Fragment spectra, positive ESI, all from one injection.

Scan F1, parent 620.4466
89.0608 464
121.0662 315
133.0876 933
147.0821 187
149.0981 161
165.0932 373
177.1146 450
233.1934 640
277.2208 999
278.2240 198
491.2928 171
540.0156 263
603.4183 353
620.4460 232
Precursor loses NH3 to 603.4183. Small ions: 89.0608 C4H9O2+. Commonly read as 89.0608 (polyethylene glycol unit), though other structures fit. tR 6.7 min.

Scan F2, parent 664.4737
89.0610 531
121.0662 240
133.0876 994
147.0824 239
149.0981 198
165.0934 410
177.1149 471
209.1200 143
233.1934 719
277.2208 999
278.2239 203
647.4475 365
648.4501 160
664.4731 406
Precursor loses NH3 to 647.4475. Small ions: 89.0610 C4H9O2+. Commonly read as 89.0610 (polyethylene glycol unit), though other structures fit. tR 6.7 min.

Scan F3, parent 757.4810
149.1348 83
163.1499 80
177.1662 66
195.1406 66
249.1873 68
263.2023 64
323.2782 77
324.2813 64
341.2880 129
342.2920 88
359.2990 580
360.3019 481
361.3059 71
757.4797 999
Unassigned. tR 6.8 min.

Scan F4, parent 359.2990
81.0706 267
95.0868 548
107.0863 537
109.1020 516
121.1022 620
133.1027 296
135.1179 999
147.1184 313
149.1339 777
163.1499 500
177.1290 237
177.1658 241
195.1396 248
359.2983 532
Small ions: 149.1339 C11H17+, 135.1179 C10H15+, 121.1022 C9H13+, 109.1020 C8H13+, 107.0863 C8H11+, 95.0868 C7H11+, 81.0706 C6H9+. Ranked ion formulas (unconfirmed): C21H43O2S+ 0.09. tR 6.8 min.

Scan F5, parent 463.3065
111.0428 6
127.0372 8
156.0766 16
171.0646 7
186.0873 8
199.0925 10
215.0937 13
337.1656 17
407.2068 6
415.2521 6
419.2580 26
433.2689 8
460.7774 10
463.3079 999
Tentative composition C27H43O6+. tR 6.9 min.

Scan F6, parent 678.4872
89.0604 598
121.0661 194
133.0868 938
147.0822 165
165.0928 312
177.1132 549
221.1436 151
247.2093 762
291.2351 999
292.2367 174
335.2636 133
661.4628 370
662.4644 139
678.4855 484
Tentative composition C35H68NO11+. A better scan would help confirm this. tR 7.0 min.

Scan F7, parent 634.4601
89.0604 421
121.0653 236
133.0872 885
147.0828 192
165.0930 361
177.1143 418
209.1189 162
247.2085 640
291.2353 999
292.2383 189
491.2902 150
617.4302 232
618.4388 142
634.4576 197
Composition C33H64NO10+; not identified further. A better scan would help confirm this. tR 7.0 min.

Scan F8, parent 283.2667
69.0705 372 C5H9+
81.0708 407 C6H9+
83.0862 676 C6H11+
93.0706 733 C7H9+ (C11H26O2 lost)
95.0868 597 C7H11+ (C11H24O2 lost)
97.0654 534 C6H9O+ (C12H26O lost)
97.1025 520 C7H13+ (C11H22O2 lost)
107.0864 766 C8H11+ (C10H24O2 lost)
109.1020 397 C8H13+ (C10H22O2 lost)
121.1019 848 C9H13+ (C9H22O2 lost)
135.1181 999 C10H15+ (C8H20O2 lost)
139.1134 327
149.1336 727 C11H17+ (C7H18O2 lost)
163.1501 368
Likely formula C18H34O2 ([M+H]+, ion C18H35O2+). Likely class: Fatty Acyls. tR 7.0 min.

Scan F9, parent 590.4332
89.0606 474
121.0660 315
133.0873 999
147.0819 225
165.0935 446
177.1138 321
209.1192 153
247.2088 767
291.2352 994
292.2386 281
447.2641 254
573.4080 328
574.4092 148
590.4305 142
Tentative composition C31H60NO9+. A better scan would help confirm this. tR 7.0 min.

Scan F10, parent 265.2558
79.0539 253 C6H7+ (C12H26O lost)
81.0705 525 C6H9+ (C12H24O lost)
83.0857 633 C6H11+ (C12H22O lost)
91.0551 323 C7H7+ (C11H26O lost)
93.0703 566 C7H9+ (C11H24O lost)
95.0861 999 C7H11+ (C11H22O lost)
97.0662 309 C6H9O+ (C12H24 lost)
107.0862 549 C8H11+ (C10H22O lost)
109.1026 699 C8H13+ (C10H20O lost)
121.1019 526 C9H13+ (C9H20O lost)
135.1171 922 C10H15+ (C8H18O lost)
149.1343 386
247.2440 392 C18H31+ (H2O lost)
265.2555 310
Likely formula C18H34O2 ([M+H-H2O]+, ion C18H33O+). Likely class: Fatty Acyls. tR 7.0 min.

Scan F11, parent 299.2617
71.0871 307 C5H11+
79.0554 293 C6H7+
81.0705 860 C6H9+
83.0873 167
95.0863 701 C7H11+
97.1012 175 C7H13+
107.0867 268 C8H11+ (C10H24O3 lost)
109.1017 371 C8H13+ (C10H22O3 lost)
119.0858 166 C9H11+ (C9H24O3 lost)
123.1176 449 C9H15+ (C9H20O3 lost)
133.1028 259
141.1284 999 C9H17O+ (C9H18O2 lost)
147.1186 203
253.2540 151 C17H33O+ (CH2O2 lost)
Tentatively 10-Oxooctadecanoic acid, CCCCCCCCC(=O)CCCCCCCCC(=O)O (C18H34O3, [M+H]+). Likely class: Fatty Acyls. tR 7.2 min.
Candidates for C18H34O3 [M+H]+, with the chance of each: 10-Oxooctadecanoic acid, CCCCCCCCC(=O)CCCCCCCCC(=O)O, p=0.65; not listed, p=0.35

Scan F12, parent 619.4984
321.2439 999 C20H33O3+
322.2474 230
323.2508 26
331.9574 16
351.9650 17
393.9742 34
413.9828 23
415.9781 26
455.9940 35
475.9996 36
477.9960 79
540.0140 172
558.0244 72
617.3936 15
Tentative composition C36H68NaO6+. A better scan would help confirm this. tR 7.2 min.

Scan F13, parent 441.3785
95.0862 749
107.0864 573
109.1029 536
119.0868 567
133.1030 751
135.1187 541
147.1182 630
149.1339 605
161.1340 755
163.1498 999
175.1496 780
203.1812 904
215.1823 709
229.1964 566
Composition C30H49O2+; not identified further. tR 7.3 min.

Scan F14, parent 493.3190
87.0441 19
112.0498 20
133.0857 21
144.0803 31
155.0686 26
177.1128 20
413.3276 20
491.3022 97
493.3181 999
Tentative composition C26H46NaO7+. Another ion of the same compound would help confirm this. tR 7.3 min.

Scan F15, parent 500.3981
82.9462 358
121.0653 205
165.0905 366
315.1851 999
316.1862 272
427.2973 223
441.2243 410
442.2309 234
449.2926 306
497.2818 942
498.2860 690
Tentative composition C28H54NO6+. A better scan would help confirm this. Much of the strong signal is not assigned to this ion. tR 7.8 min.

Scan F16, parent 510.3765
95.0855 142 C7H11+
109.1024 224 C8H13+
133.1021 166 C10H13+
135.1170 256 C10H15+
142.0277 980
147.1192 387
161.1343 401
175.1489 278 C13H19+
215.1817 97
229.1946 105 C17H25+
243.2142 114
259.2457 120
369.3551 999
370.3574 331
[M+H]+ of C29H52NO4P; probably CC(C)CCCC(C)C1CCC2C3CC=C4CC(OP(=O)(O)OCCN)CCC4(C)C3CCC12C or a near isomer. Likely class: Steroids and steroid derivatives. tR 7.9 min.
Candidates for C29H52NO4P [M+H]+, with the chance of each: CC(C)CCCC(C)C1CCC2C3CC=C4CC(OP(=O)(O)OCCN)CCC4(C)C3CCC12C, p=0.34; not listed, p=0.66

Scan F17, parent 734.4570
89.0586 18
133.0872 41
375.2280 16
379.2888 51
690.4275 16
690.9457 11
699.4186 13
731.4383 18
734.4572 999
Precursor loses H2O + NH3 to 699.4186. Small ions: 89.0586 C4H9O2+. Commonly read as 89.0586 (polyethylene glycol unit), though other structures fit. tR 7.9 min.

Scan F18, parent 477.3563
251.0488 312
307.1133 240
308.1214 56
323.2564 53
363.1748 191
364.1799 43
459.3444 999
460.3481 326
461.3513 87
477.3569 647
Precursor loses H2O to 459.3444. Ranked ion formulas (unconfirmed): C27H50NaO5+ 0.12. tR 8.0 min.

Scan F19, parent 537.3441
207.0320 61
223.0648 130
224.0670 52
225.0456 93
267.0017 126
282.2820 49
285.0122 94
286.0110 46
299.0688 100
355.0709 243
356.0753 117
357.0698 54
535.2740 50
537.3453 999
Reads as siloxane background ion. tR 8.3 min.

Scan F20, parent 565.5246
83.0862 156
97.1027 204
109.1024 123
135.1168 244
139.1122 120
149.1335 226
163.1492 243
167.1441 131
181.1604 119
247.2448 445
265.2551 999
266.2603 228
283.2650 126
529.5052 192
Composition C36H69O4+; not identified further. tR 8.3 min.

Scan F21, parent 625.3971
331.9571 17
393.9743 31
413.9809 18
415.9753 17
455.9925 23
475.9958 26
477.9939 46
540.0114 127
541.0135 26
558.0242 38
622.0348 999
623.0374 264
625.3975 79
Tentative composition C32H58NaO10+. Another ion of the same compound would help confirm this. Much of the strong signal is not assigned to this ion. tR 8.5 min.

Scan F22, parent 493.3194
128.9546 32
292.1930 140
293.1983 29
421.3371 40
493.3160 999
Tentative composition C26H46NaO7+. Another ion of the same compound would help confirm this. tR 8.5 min.

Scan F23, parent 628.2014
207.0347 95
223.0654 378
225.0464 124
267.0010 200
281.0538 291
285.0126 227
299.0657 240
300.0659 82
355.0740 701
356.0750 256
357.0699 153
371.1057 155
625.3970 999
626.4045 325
Reads as siloxane background ion. A better scan would help confirm this. tR 8.8 min.

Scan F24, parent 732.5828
147.1178 60 C11H15+
158.0813 62 C7H12NO3+
201.1662 39
215.1817 111
229.1629 39
243.2117 39
304.1946 56
321.2626 91 C17H37O5+
322.2636 54
339.2720 292
340.2715 47
414.3038 999 C26H40NO3+
415.3069 335
416.3137 47 C26H42NO3+
Likely formula C44H77NO7 ([M+H]+, ion C44H78NO7+). A better scan would help confirm this. tR 9.0 min.
Candidates for C44H77NO7 [M+H]+, with the chance of each: CCCCCCC(O)CCCCCCCCCCC(=O)OC1CCC2(C)C(CCC3C2CC(O)C2(C)C(C(C)CCC(=O)NCC(=O)O)CCC32)C1 (in silico), p=0.12; not listed, p=0.88

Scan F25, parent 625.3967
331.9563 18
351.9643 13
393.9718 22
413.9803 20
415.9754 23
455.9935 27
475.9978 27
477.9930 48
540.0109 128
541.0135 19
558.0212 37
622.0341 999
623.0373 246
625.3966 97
Tentative composition C32H58NaO10+. Another ion of the same compound would help confirm this. Much of the strong signal is not assigned to this ion. tR 9.1 min.

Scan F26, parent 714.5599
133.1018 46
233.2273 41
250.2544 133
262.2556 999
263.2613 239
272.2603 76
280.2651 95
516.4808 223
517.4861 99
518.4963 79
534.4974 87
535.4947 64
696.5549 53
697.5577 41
Composition C40H76NO9+; not identified further. tR 9.2 min.

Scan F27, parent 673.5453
149.1327 118 C11H17+
263.2405 104
309.2609 320
310.2627 94
337.2568 196 C17H37O6+
339.2690 101 C24H35O+
355.2662 999 C24H35O2+
356.2703 286
357.2818 665 C24H37O2+
358.2850 198
373.2753 115 C24H37O3+
536.5057 94
670.4288 360
671.4328 97
[M+H]+ of C42H72O6; probably CCCCCCCCC=CCCCCCCCC(=O)OC1CCC2(C)C(C1)CC(O)C1C2CC(O)C2(C)C(C(C)CCC(=O)O)CCC12 or a near isomer. Likely class: Steroids and steroid derivatives. A better scan would help confirm this. tR 9.3 min.

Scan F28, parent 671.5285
141.1284 83 C9H17O+
245.1564 117
281.2493 143 C18H33O2+
299.2588 78 C18H35O3+
309.2601 441 C23H33+
310.2633 148
319.2452 78 C17H35O5+
337.2560 222 C17H37O6+
338.2584 68
355.2654 808 C24H35O2+
356.2690 262
357.2800 93 C24H37O2+
373.2755 72 C24H37O3+
669.4240 999
Likely formula C42H70O6 ([M+H]+, ion C42H71O6+). Likely class: Steroids and steroid derivatives. A better scan would help confirm this. tR 9.4 min.

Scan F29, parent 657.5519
147.1167 77 C11H15+
163.1498 78
167.1438 55 C11H19O+
195.1411 65
201.1613 71
215.1793 55 C16H23+
243.2151 54
247.2457 78
265.2565 89
275.2039 66
283.2671 111
357.2805 999 C24H37O2+
358.2874 256
359.2931 66
Likely formula C42H72O5 ([M+H]+, ion C42H73O5+). Likely class: Steroids and steroid derivatives. A better scan would help confirm this. tR 9.4 min.
Candidates for C42H72O5 [M+H]+, with the chance of each: CCCCCCCCC=CCCCCCCCC(=O)OC1CCC2(C)C(CCC3C2CC(O)C2(C)C(C(C)CCC(=O)O)CCC32)C1, p=0.21; CCCCCCCCC=CCCCCCCCC(=O)OC1CCC2(C)C(C1)CC(O)C1C2CCC2(C)C(C(C)CCC(=O)O)CCC12 (in silico), p=0.04; not listed, p=0.75

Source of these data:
Sample origin: Homo sapiens
Instrument: maXis
Preparation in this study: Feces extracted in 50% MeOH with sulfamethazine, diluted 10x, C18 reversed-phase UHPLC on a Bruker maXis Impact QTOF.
Treatment: with buffer
Clinical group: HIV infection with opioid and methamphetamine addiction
Extract: 50% methanol
Material: feces
Method: C18 RP-UHPLC, Bruker maXis Impact
Title: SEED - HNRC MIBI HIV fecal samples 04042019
